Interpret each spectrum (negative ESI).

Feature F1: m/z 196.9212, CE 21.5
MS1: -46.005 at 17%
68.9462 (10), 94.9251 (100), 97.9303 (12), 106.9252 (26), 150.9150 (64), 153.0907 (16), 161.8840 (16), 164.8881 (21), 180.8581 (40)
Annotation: Likely inorganic or metal-containing ion. Observed at 473 s.

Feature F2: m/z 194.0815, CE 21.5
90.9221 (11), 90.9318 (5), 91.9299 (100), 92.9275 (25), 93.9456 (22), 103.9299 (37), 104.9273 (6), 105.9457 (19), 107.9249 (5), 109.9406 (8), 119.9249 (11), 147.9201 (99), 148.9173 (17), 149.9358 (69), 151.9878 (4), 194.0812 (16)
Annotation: Likely inorganic or metal-containing ion. The spectrum may be mixed. Observed at 473 s.

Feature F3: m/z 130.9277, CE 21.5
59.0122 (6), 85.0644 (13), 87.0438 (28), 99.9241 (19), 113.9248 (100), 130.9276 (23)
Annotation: Likely inorganic or metal-containing ion. Observed at 473 s.

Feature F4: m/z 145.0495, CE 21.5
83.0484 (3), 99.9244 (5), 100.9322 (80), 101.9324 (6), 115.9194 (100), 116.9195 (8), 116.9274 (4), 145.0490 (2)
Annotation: Likely inorganic or metal-containing ion. The spectrum may be mixed. Observed at 473 s.

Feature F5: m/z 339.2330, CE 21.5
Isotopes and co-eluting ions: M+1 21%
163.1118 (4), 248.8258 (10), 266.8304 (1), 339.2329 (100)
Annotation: The ion is C23H31O2-. This scan alone may not settle the call. Observed at 474 s.

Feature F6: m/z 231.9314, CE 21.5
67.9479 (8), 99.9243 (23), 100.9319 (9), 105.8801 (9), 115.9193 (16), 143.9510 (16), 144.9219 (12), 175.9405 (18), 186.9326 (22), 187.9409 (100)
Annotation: Likely inorganic or metal-containing ion. Observed at 474 s.

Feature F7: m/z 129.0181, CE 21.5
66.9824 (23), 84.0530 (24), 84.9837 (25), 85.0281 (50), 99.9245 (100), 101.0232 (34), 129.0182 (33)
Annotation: Likely inorganic or metal-containing ion. The spectrum may be mixed. Observed at 474 s.

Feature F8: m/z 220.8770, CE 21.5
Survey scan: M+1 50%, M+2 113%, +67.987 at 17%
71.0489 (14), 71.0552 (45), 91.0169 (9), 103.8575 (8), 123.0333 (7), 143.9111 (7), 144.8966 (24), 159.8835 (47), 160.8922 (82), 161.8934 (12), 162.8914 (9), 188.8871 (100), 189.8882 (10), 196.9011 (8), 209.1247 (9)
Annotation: Likely inorganic or metal-containing ion. Observed at 474 s.

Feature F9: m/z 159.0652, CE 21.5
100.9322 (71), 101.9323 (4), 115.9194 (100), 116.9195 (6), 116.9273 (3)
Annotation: Likely inorganic or metal-containing ion. The spectrum may be mixed. Observed at 474 s.

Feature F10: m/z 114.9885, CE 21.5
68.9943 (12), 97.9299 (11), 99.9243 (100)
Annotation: Likely inorganic or metal-containing ion. This scan alone may not settle the call. The spectrum may be mixed. Observed at 474 s.

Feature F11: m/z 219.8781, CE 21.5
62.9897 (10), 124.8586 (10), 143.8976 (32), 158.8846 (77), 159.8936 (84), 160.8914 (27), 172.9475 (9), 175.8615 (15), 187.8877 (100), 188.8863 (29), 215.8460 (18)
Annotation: Likely inorganic or metal-containing ion. Observed at 475 s.

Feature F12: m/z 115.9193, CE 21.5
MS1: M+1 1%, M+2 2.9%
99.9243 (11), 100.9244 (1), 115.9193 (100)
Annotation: Likely inorganic or metal-containing ion. This scan alone may not settle the call. Observed at 475 s.

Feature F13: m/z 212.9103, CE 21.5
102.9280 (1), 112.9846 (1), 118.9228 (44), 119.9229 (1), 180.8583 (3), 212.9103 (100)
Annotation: Likely inorganic or metal-containing ion. Observed at 475 s.

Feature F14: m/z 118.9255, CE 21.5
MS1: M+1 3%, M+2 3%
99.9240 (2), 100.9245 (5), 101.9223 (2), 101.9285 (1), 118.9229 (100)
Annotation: Likely inorganic or metal-containing ion. Observed at 475 s.

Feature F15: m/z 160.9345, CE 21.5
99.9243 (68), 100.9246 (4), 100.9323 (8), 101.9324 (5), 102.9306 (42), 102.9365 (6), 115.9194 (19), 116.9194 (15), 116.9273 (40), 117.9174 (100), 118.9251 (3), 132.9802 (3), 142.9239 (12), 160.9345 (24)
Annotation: Likely inorganic or metal-containing ion. The spectrum may be mixed. Observed at 475 s.

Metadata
Species: Solanum lycopersicum
MS platform: Thermo Q Exactive Plus Orbitrap
Sample metadata: extract: isopropanol/chloroform/methanol lipid extraction; treatment: hypoxia (48 h waterlogging); material: roots; strain: Moneymaker; method: C30 reversed phase, negative mode; chromatography: Reversed phase; Thermo Accucore C30 (150 x 2.1mm,2.6um)
Title: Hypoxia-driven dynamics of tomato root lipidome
